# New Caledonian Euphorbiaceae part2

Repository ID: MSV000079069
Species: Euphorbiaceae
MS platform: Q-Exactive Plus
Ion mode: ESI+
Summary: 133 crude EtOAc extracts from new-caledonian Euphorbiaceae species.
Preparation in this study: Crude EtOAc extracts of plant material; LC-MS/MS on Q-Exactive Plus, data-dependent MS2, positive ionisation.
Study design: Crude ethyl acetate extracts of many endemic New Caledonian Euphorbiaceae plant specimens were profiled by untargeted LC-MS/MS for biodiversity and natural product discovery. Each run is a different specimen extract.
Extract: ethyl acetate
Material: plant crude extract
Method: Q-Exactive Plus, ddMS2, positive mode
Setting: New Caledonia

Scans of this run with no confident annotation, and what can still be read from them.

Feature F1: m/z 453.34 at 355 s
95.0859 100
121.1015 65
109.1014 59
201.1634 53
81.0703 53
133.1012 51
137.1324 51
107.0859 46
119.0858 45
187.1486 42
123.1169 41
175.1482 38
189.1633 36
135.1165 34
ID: Small ions: 137.1324 C10H17+, 135.1165 C10H15+, 133.1012 C10H13+, 123.1169 C9H15+, 121.1015 C9H13+, 119.0858 C9H11+, 109.1014 C8H13+, 107.0859 C8H11+, 95.0859 C7H11+, 81.0703 C6H9+. Formula: undetermined. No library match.

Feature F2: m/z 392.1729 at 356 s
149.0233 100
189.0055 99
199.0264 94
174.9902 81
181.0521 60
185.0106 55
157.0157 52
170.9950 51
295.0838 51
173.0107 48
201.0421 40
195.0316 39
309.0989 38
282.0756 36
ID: Reads as metal adduct ion.

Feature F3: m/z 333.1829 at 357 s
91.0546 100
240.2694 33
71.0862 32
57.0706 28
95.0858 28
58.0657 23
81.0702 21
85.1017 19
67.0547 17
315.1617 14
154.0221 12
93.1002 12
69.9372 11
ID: Small ions: 95.0858 C7H11+, 91.0546 C7H7+, 85.1017 C6H13+, 81.0702 C6H9+, 71.0862 C5H11+, 67.0547 C5H7+, 58.0657 C3H8N+, 57.0706 C4H9+. Possible markers: 91.0546 (benzyl or tropylium). Formula: undetermined. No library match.

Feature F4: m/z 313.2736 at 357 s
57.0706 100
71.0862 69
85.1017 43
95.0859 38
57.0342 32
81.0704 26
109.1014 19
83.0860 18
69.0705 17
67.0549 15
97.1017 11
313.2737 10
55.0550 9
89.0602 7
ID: Small ions: 109.1014 C8H13+, 97.1017 C7H13+, 95.0859 C7H11+, 89.0602 C4H9O2+, 85.1017 C6H13+, 83.0860 C6H11+, 81.0704 C6H9+, 71.0862 C5H11+, 69.0705 C5H9+, 67.0549 C5H7+. Formula: undetermined. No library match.

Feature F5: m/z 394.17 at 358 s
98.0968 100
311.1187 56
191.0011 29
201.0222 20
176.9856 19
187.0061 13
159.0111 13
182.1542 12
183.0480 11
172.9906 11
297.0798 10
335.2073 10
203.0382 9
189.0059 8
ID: Small ions: 98.0968 C6H12N+. Formula: undetermined. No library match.

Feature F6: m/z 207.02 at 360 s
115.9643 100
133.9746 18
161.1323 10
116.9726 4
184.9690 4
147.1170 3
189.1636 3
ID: Reads as inorganic or metal-containing ion. This scan alone may not settle the call.

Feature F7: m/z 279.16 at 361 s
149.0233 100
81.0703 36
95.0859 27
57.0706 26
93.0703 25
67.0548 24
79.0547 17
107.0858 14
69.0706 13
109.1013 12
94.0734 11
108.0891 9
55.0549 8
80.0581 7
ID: Small ions: 109.1013 C8H13+, 107.0858 C8H11+, 95.0859 C7H11+, 93.0703 C7H9+, 81.0703 C6H9+, 79.0547 C6H7+, 69.0706 C5H9+, 67.0548 C5H7+, 57.0706 C4H9+, 55.0549 C4H7+. Formula: undetermined. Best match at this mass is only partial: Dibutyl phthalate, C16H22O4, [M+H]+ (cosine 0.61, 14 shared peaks).

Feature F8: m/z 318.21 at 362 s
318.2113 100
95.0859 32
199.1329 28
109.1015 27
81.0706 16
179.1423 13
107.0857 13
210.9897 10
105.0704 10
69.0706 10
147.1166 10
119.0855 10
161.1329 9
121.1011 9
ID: Small ions: 109.1015 C8H13+, 107.0857 C8H11+, 105.0704 C8H9+, 95.0859 C7H11+, 81.0706 C6H9+, 69.0706 C5H9+. Formula: undetermined. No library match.

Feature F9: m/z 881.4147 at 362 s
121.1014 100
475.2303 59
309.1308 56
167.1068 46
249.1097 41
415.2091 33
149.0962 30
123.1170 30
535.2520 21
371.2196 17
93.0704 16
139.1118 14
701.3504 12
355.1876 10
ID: Small ions: 149.0962 C10H13O+, 139.1118 C9H15O+, 123.1170 C9H15+, 121.1014 C9H13+, 93.0704 C7H9+. Formula: undetermined. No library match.

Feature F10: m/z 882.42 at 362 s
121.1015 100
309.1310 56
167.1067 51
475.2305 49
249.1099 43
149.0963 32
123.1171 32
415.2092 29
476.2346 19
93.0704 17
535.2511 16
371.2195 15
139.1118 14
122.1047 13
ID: C42H66NaO18+; most likely C42H66O18 as [M+Na]+. No structure assigned. The selected precursor is its M+1 isotope peak.

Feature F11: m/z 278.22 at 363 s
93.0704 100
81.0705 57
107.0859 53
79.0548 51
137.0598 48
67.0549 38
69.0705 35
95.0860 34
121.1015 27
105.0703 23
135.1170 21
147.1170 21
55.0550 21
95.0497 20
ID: Tentative composition C18H29O2+. The selected precursor is its M+1 isotope peak.

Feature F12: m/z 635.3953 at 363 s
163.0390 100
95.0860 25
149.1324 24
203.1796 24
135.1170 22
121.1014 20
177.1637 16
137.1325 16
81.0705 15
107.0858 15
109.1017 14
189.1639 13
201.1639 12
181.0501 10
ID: Small ions: 149.1324 C11H17+, 137.1325 C10H17+, 135.1170 C10H15+, 121.1014 C9H13+, 109.1017 C8H13+, 107.0858 C8H11+, 95.0860 C7H11+, 81.0705 C6H9+. Formula: undetermined. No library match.

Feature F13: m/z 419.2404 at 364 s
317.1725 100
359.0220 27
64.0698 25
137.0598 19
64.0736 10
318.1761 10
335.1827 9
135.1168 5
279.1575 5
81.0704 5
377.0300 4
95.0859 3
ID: Small ions: 135.1168 C10H15+, 81.0704 C6H9+. Formula: undetermined. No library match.

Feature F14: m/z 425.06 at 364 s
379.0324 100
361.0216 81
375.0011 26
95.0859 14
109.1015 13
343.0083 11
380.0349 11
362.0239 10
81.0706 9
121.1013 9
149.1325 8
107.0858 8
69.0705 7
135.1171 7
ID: Small ions: 149.1325 C11H17+, 135.1171 C10H15+, 121.1013 C9H13+, 109.1015 C8H13+, 107.0858 C8H11+, 95.0859 C7H11+, 81.0706 C6H9+, 69.0705 C5H9+. Formula: undetermined. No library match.

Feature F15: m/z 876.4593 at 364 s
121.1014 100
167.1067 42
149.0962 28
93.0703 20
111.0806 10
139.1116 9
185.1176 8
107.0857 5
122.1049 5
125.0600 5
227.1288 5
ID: Small ions: 149.0962 C10H13O+, 125.0600 C7H9O2+, 121.1014 C9H13+, 111.0806 C7H11O+, 107.0857 C8H11+, 93.0703 C7H9+. Formula: undetermined. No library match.

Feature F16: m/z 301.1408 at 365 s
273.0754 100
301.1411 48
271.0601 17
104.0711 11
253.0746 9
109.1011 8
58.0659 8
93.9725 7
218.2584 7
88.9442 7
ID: Small ions: 109.1011 C8H13+, 104.0711 C4H10NO2+. Formula: undetermined. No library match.

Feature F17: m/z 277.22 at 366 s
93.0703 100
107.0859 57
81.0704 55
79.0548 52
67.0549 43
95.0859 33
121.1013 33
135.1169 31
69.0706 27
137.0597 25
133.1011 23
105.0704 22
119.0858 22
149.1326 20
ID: Small ions: 69.0706 C5H9+, 67.0549 C5H7+. Formula: undetermined. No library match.

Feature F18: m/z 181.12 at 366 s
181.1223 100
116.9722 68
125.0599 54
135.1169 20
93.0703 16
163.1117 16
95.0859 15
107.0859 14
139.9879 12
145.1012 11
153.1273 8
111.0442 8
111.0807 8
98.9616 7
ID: Small ions: 111.0807 C7H11O+, 107.0859 C8H11+. Formula: undetermined. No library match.

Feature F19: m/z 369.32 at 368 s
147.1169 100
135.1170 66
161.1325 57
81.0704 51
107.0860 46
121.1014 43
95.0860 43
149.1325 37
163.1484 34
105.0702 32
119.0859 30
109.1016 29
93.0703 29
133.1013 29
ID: Small ions: 163.1484 C12H19+, 161.1325 C12H17+, 149.1325 C11H17+, 147.1169 C11H15+, 135.1170 C10H15+, 133.1013 C10H13+, 121.1014 C9H13+, 119.0859 C9H11+, 109.1016 C8H13+, 107.0860 C8H11+, 105.0702 C8H9+, 95.0860 C7H11+, 93.0703 C7H9+, 81.0704 C6H9+. Formula: undetermined. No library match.

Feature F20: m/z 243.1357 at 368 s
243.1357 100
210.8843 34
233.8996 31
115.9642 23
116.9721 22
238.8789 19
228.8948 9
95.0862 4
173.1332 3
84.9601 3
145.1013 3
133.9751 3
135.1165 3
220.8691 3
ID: Small ions: 173.1332 C13H17+, 145.1013 C11H13+, 135.1165 C10H15+, 95.0862 C7H11+. Formula: undetermined. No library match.

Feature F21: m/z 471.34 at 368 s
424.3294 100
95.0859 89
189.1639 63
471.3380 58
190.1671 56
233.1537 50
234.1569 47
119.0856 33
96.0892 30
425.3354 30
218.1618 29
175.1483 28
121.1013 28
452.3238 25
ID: Small ions: 121.1013 C9H13+, 119.0856 C9H11+, 95.0859 C7H11+. Formula: undetermined. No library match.

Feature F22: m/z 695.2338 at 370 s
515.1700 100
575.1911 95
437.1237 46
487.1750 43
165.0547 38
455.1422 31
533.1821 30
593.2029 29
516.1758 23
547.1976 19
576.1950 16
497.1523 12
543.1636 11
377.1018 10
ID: Formula: undetermined. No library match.

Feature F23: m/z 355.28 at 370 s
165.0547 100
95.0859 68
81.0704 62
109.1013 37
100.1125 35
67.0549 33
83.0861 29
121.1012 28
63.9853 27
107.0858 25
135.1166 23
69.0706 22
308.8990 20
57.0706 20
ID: Small ions: 135.1166 C10H15+, 121.1012 C9H13+, 109.1013 C8H13+, 107.0858 C8H11+, 100.1125 C6H14N+, 95.0859 C7H11+, 83.0861 C6H11+, 81.0704 C6H9+, 67.0549 C5H7+. Formula: undetermined. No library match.

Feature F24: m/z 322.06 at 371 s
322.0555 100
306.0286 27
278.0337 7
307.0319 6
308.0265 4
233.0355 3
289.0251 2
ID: Formula: undetermined. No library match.

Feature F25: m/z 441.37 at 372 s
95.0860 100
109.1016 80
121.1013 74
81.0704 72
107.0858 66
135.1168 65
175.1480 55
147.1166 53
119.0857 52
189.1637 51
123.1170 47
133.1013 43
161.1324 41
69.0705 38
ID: Small ions: 161.1324 C12H17+, 147.1166 C11H15+, 135.1168 C10H15+, 133.1013 C10H13+, 123.1170 C9H15+, 121.1013 C9H13+, 119.0857 C9H11+, 109.1016 C8H13+, 107.0858 C8H11+, 95.0860 C7H11+, 81.0704 C6H9+, 69.0705 C5H9+. Formula: undetermined. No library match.

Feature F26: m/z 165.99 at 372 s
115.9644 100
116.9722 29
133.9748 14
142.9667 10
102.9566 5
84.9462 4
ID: Reads as inorganic or metal-containing ion.

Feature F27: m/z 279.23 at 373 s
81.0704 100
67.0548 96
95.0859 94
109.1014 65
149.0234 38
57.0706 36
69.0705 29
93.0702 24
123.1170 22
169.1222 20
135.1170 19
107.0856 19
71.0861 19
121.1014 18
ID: Small ions: 135.1170 C10H15+, 107.0856 C8H11+, 71.0861 C5H11+, 69.0705 C5H9+, 67.0548 C5H7+, 57.0706 C4H9+. Formula: undetermined. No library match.

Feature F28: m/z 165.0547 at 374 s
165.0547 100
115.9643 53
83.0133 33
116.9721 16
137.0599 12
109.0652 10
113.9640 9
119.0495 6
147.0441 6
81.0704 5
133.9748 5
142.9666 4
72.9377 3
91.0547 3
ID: Small ions: 109.0652 C7H9O+, 91.0547 C7H7+, 83.0133 C4H3O2+, 81.0704 C6H9+. Formula: undetermined. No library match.

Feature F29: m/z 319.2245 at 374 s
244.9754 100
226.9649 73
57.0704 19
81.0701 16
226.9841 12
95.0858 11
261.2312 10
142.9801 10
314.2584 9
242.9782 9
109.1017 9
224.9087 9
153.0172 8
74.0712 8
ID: Small ions: 109.1017 C8H13+, 95.0858 C7H11+, 81.0701 C6H9+, 74.0712 C2H8N3+, 57.0704 C4H9+. Formula: undetermined. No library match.
